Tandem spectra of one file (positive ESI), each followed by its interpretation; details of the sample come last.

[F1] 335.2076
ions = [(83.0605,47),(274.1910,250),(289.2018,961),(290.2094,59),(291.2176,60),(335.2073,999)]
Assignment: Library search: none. Candidate ion formulas, none certain: C17H27N4O3+ (93% of fragment height); C16H31O7+ (50% of fragment height). Top candidate: [M+H]+ of C17H26N4O3. Assuming C17H27N4O3+: fragments: 291.2176 C16H27N4O+, 289.2018 C16H25N4O+, 274.1910 C16H24N3O+, 83.0605 C4H7N2+. Mass differences fit CH2O2 to 289.2018. RT = 2.3 min

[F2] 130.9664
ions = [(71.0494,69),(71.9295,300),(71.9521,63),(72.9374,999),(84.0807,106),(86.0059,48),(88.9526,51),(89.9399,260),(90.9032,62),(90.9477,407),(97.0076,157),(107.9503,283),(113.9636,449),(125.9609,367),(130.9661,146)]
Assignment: Likely inorganic or metal-containing ion. RT = 2.1 min

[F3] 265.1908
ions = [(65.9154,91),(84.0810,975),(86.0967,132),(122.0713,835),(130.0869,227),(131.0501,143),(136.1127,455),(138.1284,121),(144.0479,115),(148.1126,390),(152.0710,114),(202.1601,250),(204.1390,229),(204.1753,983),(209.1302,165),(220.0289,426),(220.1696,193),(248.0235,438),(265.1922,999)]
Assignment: Tentative composition C15H25N2O2+. Class: Carboxylic acids and derivatives. RT = 2.3 min.
Peaks: 84.0810 C5H10N+ loss of C10H15NO2; 86.0967 C5H12N+ loss of C10H13NO2; 130.0869 C6H12NO2+ loss of C9H13N; 131.0501 C9H7O+ loss of C6H18N2O; 136.1127 C9H14N+ loss of C6H11NO2; 138.1284 C9H16N+ loss of C6H9NO2; 148.1126 C10H14N+ loss of C5H11NO2; 152.0710 C8H10NO2+ loss of C7H15N; 204.1390 C13H18NO+ loss of C2H7NO; 204.1753 C14H22N+ loss of CH3NO2; 220.1696 C14H22NO+ loss of CH3NO; 265.1922 C15H25N2O2+ precursor

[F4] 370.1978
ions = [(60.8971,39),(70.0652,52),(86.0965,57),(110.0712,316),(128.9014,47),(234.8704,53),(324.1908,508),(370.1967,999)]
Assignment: C17H28N3O6+; most likely C17H27N3O6 as [M+H]+. No structure assigned. RT = 2.1 min.
Possible structures for C17H27N3O6 [M+H]+ (probability): O=C(O)CCCCCCCCC(O)C(=O)NC(Cc1cnc[nH]1)C(=O)O (in silico): 0.09; O=C(O)CCCCCCCC(O)CC(=O)NC(Cc1cnc[nH]1)C(=O)O (in silico): 0.05; something else: 0.86
Peaks: 70.0652 C4H8N+; 86.0965 C5H12N+; 110.0712 C5H8N3+; 324.1908 C16H26N3O4+ loss of CH2O2; 370.1967 C17H28N3O6+ precursor

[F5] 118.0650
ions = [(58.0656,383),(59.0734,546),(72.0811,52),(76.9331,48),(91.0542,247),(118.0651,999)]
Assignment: The ion is C8H8N+. RT = 2.4 min

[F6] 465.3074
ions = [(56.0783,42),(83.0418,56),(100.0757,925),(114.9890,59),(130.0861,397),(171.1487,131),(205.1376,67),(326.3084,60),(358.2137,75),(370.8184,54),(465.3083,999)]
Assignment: C24H41N4O5+; most likely C24H40N4O5 as [M+H]+. No structure assigned. A better scan would help confirm this. RT = 2.1 min.
Peaks: 100.0757 C5H10NO+; 130.0861 C6H12NO2+; 171.1487 C9H19N2O+; 465.3083 C24H41N4O5+ precursor

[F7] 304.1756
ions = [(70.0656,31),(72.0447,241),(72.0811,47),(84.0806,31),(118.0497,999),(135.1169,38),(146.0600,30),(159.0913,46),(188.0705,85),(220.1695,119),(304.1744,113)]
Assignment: Tentative composition C14H26NO6+. RT = 2.3 min.
Possible structures for C14H25NO6 [M+H]+ (probability): CC(C)(C)OC(=O)CN(CC(=O)O)CC(=O)OC(C)(C)C: 0.23; something else: 0.77
Peaks: 72.0447 C3H6NO+; 72.0811 C4H10N+; 118.0497 C4H8NO3+ loss of C10H18O3; 188.0705 C11H10NO2+ loss of C3H16O4; 304.1744 C14H26NO6+ precursor

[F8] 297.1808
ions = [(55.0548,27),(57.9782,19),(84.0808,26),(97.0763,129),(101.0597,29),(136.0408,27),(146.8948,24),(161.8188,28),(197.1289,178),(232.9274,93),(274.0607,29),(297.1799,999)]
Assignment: Tentative composition C15H25N2O4+. RT = 2.1 min.
Peaks: 55.0548 C4H7+; 84.0808 C5H10N+; 97.0763 C5H9N2+; 101.0597 C5H9O2+ loss of C10H16N2O2; 197.1289 C10H17N2O2+ loss of C5H8O2; 297.1799 C15H25N2O4+ precursor

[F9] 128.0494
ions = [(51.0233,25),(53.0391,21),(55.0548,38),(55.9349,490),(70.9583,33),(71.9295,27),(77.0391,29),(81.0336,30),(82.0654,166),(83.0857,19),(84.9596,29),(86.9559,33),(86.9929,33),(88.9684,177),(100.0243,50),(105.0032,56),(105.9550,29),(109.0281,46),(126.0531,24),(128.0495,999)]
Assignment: The ion is C9H6N+. This ion alone may not settle the call. RT = 2.3 min

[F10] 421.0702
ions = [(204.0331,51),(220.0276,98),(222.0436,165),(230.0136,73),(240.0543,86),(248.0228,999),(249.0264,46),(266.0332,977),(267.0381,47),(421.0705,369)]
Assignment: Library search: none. Candidate ion formulas, none certain: C18H17N2O8S+ (88% of fragment height). RT = 2.4 min

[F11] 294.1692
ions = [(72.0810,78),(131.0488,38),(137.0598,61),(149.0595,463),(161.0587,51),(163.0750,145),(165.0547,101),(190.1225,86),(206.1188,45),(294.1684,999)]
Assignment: Tentative composition C16H24NO4+. RT = 2.4 min.
Peaks: 72.0810 C4H10N+; 131.0488 C9H7O+ loss of C7H17NO3; 137.0598 C8H9O2+ loss of C8H15NO2; 149.0595 C9H9O2+ loss of C7H15NO2; 161.0587 C10H9O2+ loss of C6H15NO2; 163.0750 C10H11O2+ loss of C6H13NO2; 165.0547 C9H9O3+ loss of C7H15NO; 190.1225 C12H16NO+ loss of C4H8O3; 294.1684 C16H24NO4+ precursor

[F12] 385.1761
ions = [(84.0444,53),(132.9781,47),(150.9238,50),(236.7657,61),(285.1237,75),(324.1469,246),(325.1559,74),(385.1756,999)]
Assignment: Tentative composition C21H25N2O5+. RT = 2.2 min.
Peaks: 84.0444 C4H6NO+; 285.1237 C16H17N2O3+ loss of C5H8O2; 324.1469 C19H20N2O3+•; 325.1559 C19H21N2O3+ loss of C2H4O2; 385.1756 C21H25N2O5+ precursor

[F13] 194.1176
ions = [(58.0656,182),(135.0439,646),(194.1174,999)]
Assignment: C11H16NO2+; most likely C11H16NO2 as [M]+. No structure assigned. RT = 2.1 min.
Possible structures for C11H16NO2 [M]+ (probability): (4-carboxyphenyl)methyl-trimethylazanium, C[N+](C)(C)Cc1ccc(C(=O)O)cc1: 0.50; (3-carboxyphenyl)methyl-trimethylazanium, C[N+](C)(C)Cc1cccc(C(=O)O)c1: 0.06; something else: 0.44
Peaks: 58.0656 C3H8N+ loss of C8H8O2; 135.0439 C8H7O2+ loss of C3H9N; 194.1174 C11H16NO2+ precursor

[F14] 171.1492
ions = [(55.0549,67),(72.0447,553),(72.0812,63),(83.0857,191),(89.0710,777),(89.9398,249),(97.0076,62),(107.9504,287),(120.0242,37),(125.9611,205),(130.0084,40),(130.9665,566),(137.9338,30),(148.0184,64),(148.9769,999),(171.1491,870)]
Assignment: Tentative composition C9H19N2O+. RT = 2.1 min

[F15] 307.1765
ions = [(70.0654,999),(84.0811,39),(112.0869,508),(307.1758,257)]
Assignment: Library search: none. Candidate ion formulas, none certain: C15H23N4O3+ (93% of fragment height). Small ions: 112.0869 C5H10N3+, 70.0654 C4H8N+. RT = 2.1 min

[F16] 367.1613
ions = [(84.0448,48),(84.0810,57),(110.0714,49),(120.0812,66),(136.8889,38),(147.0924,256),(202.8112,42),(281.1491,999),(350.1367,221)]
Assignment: The ion is C16H23N4O6+. A better scan would help confirm this. RT = 2.3 min.
Peaks: 84.0448 C4H6NO+; 84.0810 C5H10N+; 110.0714 C5H8N3+; 120.0812 C8H10N+; 147.0924 C9H11N2+; 281.1491 C14H21N2O4+ loss of C2H2N2O2

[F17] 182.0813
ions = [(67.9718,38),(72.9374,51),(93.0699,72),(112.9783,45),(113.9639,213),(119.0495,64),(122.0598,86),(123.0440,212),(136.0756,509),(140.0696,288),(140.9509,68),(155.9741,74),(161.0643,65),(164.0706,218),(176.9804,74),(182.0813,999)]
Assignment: C9H12NO3+; most likely C9H11NO3 as [M+H]+. No structure assigned. A better scan would help confirm this. RT = 2.2 min.
Possible structures for C9H11NO3 [M+H]+ (probability): Tyrosine, NC(Cc1ccc(O)cc1)C(=O)O: 0.43; something else: 0.57
Peaks: 93.0699 C7H9+ loss of C2H3NO3; 119.0495 C8H7O+ loss of CH5NO2; 122.0598 C7H8NO+ loss of C2H4O2; 123.0440 C7H7O2+ loss of C2H5NO; 136.0756 C8H10NO+ loss of CH2O2; 140.0696 C7H10NO2+ loss of C2H2O; 164.0706 C9H10NO2+ loss of H2O; 182.0813 C9H12NO3+ precursor

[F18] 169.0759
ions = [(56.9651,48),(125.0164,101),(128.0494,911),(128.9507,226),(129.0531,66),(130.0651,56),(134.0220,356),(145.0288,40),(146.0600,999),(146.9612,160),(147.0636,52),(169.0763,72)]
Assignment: Likely calcium adduct ion: CaC5H13N4+. RT = 2.4 min

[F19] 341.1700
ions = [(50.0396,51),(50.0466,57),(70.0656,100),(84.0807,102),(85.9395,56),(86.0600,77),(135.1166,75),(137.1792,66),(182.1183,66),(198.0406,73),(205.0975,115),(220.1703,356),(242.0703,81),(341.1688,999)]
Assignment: Tentative composition C16H25N2O6+. A better scan would help confirm this. RT = 2.2 min.
Peaks: 70.0656 C4H8N+; 84.0807 C5H10N+; 86.0600 C4H8NO+; 135.1166 C10H15+; 182.1183 C10H16NO2+ loss of C6H9NO4; 198.0406 C8H8NO5+ loss of C8H17NO; 205.0975 C11H13N2O2+ loss of C5H12O4; 220.1703 C14H22NO+ loss of C2H3NO5; 341.1688 C16H25N2O6+ precursor

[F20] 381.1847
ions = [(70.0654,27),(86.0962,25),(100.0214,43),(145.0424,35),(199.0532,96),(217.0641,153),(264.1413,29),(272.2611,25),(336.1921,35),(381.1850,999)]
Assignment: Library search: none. Candidate ion formulas, none certain: C19H29N2O4S+ (82% of fragment height). Small ions: 86.0962 C5H12N+, 70.0654 C4H8N+. RT = 2.3 min

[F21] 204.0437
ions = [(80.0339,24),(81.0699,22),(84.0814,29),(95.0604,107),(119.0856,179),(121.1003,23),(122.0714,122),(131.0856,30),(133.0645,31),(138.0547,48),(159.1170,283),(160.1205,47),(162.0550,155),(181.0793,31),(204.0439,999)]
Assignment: Tentative composition C6H10N3O3S+. A better scan would help confirm this. RT = 2.4 min

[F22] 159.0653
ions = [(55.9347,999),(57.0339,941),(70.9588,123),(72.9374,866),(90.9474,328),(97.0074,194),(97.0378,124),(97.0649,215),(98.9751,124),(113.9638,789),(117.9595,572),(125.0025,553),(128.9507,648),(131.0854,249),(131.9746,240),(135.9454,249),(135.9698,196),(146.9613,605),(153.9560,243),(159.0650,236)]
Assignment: Tentative composition C7H11O4+. A better scan would help confirm this. Some main peaks are unassigned, so the spectrum may be mixed. RT = 2.1 min

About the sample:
Sample origin: Mus musculus
Mass spectrometer: Q Exactive
Method: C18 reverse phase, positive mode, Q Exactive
Strain: C57BL/6N
Treatment: MV
Latitude and longitude as deposited: 42.06 N, 87.67 W
Time: surgery
Sleep: sleep deprivation
Extract: methanol-water (1:1)
Material: stool
Project: ONR Primary - Stool
